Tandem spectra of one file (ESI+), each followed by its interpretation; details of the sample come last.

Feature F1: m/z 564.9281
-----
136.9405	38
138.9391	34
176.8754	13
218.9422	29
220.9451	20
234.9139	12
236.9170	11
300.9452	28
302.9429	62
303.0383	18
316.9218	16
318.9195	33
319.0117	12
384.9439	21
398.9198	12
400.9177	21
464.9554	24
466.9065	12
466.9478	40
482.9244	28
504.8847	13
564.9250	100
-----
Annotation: Reads as inorganic or metal-containing ion. It comes off at 0.4 min.

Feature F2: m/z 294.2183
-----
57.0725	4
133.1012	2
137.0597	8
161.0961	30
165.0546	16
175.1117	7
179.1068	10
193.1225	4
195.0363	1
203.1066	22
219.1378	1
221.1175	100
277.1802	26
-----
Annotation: Ranked ion formulas (unconfirmed): C16H28N3O2+ (83% of fragment height). It comes off at 0.9 min.

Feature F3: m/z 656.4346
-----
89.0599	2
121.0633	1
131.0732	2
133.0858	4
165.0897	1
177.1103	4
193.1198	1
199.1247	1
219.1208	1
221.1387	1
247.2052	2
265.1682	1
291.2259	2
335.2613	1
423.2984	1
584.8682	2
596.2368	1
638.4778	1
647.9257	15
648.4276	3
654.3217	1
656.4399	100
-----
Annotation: Small ions: 89.0599 C4H9O2+. Commonly read as 89.0599 (polyethylene glycol unit), though other structures fit. It comes off at 1.0 min.

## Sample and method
Sample origin: Homo sapiens
Clinical group: healthy control
Material: fasted plasma
Method: positive mode QTOF
Project: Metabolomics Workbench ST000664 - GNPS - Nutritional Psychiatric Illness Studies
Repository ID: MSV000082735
